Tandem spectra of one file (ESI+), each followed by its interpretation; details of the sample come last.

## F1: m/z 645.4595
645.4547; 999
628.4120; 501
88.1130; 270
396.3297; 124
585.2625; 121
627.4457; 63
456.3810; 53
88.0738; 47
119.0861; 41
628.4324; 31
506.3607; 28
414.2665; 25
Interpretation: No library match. Formula: undetermined. Fragments with one fitting formula: 119.0861 C9H11+, 88.1130 C5H14N+. RT 270 s.

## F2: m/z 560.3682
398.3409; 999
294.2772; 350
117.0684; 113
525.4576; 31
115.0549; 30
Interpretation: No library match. Formula candidates: C27H56NNaO7P+ 0.69. If right, neutral C27H56NO7P, [M+Na]+. RT 303 s.

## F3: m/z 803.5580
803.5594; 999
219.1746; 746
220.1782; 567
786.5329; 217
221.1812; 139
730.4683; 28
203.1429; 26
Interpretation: Tentatively Irganox 3114, CC(C)(C)c1cc(Cn2c(=O)n(Cc3cc(C(C)(C)C)c(O)c(C(C)(C)C)c3)c(=O)n(Cc3cc(C(C)(C)C)c(O)c(C(C)(C)C)c3)c2=O)cc(C(C)(C)C)c1O (C48H69N3O6, [M+NH4]+). Class: Benzene and substituted derivatives. What was isolated is the M+2 isotope of that ion. RT 331 s.

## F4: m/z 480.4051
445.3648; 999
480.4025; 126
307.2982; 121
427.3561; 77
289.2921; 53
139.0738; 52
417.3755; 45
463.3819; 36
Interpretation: Ion C29H54NO4+, likely [M+NH4]+ of C29H50O4; structure open. RT 298 s.
Chance of each structure for C29H50O4 [M+NH4]+: Alpha-Tocospiro A, CC(=O)C1(O)C(C)=C(C)C(=O)C12CCC(C)(CCCC(C)CCCC(C)CCCC(C)C)O2, p=0.19 | CC1=C(C)C(=O)C2(CCC(C)(O)CCCC(C)CCCC(C)CCCC(C)C)OC2(C)C1=O, p=0.12 | CC(=O)C12OC(C)(CCCC(C)CCCC(C)CCCC(C)C)CCC1(O)C(=O)C(C)=C2C, p=0.07 | not listed, p=0.62
Peaks: m/z 307.2982 C21H39O+ (loss of C8H15NO3) | m/z 417.3755 C28H49O2+ (loss of CH5NO2) | m/z 427.3561 C29H47O2+ (loss of 2 H2O + NH3) | m/z 445.3648 C29H49O3+ (loss of H2O + NH3) | m/z 480.4025 C29H54NO4+ precursor

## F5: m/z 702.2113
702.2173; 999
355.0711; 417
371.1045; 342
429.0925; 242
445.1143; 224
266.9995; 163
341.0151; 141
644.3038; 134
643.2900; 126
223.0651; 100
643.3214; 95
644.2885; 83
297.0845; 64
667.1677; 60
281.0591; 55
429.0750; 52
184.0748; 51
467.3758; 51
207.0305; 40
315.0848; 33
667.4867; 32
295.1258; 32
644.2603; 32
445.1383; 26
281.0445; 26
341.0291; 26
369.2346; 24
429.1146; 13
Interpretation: Reads as siloxane background ion. RT 286 s.

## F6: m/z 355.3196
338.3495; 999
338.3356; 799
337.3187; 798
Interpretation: Ion formula probably C22H43O3+. Another ion of the same compound would help confirm this. RT 276 s.

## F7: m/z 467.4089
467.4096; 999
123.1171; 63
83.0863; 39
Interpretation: Ion formula probably C29H55O4+. Another ion of the same compound would help confirm this. RT 361 s.
Peaks: m/z 83.0863 C6H11+ | m/z 123.1171 C9H15+ | m/z 467.4096 C29H55O4+ precursor

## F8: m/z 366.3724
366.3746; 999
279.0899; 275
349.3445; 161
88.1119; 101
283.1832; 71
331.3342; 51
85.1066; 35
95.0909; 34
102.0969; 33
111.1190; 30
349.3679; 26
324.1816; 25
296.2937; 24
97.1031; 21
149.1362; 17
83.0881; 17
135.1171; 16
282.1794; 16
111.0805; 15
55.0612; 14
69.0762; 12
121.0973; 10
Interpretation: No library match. Formula: undetermined. Losses from the precursor: NH3 to 349.3445, H2O + NH3 to 331.3342. Fragments with one fitting formula: 135.1171 C10H15+, 88.1119 C5H14N+. RT 315 s.

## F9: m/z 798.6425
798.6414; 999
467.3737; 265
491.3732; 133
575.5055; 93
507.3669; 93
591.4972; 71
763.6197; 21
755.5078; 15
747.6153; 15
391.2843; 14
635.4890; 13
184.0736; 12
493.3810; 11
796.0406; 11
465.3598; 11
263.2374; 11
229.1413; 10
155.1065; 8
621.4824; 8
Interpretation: Ion formula probably C46H88NO9+. RT 400 s.
Peaks: m/z 391.2843 C24H39O4+ | m/z 465.3598 C28H49O5+ | m/z 467.3737 C28H51O5+ | m/z 575.5055 C37H67O4+ | m/z 591.4972 C37H67O5+ | m/z 798.6414 C46H88NO9+ precursor

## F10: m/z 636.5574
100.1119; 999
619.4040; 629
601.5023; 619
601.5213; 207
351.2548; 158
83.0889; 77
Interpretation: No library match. Formula: undetermined. Losses from the precursor: H2O + NH3 to 601.5213. Fragments with one fitting formula: 100.1119 C6H14N+. RT 380 s.

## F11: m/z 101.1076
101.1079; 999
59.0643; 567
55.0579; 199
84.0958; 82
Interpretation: Ion C5H13N2+, likely [M+H]+ of C5H12N2; structure open. RT 322 s.

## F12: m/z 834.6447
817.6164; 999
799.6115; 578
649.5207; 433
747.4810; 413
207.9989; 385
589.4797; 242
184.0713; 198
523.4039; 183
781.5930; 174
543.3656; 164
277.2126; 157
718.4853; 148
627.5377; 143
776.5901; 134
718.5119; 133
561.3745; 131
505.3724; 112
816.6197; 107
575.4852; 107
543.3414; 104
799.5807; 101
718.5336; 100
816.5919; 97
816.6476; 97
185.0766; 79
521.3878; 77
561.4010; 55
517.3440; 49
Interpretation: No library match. Formula: undetermined. Losses from the precursor: NH3 to 817.6164, H2O + NH3 to 799.6115. RT 360 s.

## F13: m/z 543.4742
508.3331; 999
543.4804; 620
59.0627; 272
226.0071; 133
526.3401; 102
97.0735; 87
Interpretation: Composition C31H63N2O5+; not identified further. Another ion of the same compound would help confirm this. RT 361 s.

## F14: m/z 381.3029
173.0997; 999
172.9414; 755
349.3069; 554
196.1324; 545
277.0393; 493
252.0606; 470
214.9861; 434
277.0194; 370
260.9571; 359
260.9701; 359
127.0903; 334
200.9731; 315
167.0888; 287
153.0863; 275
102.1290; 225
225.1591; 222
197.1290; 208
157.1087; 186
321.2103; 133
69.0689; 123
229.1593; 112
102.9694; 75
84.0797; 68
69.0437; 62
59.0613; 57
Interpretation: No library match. Formula: undetermined. Fragments with one fitting formula: 84.0797 C5H10N+, 69.0689 C5H9+, 69.0437 C3H5N2+, 59.0613 C2H7N2+. RT 295 s.

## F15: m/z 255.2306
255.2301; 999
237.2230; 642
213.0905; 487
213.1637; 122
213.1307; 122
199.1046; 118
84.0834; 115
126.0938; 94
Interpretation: Ion formula probably C16H31O2+. RT 305 s.

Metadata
Sample origin: Homo sapiens
Method: positive ion mode
Material: white adipose tissue
Treatment: vehicle control (untreated)
Dataset: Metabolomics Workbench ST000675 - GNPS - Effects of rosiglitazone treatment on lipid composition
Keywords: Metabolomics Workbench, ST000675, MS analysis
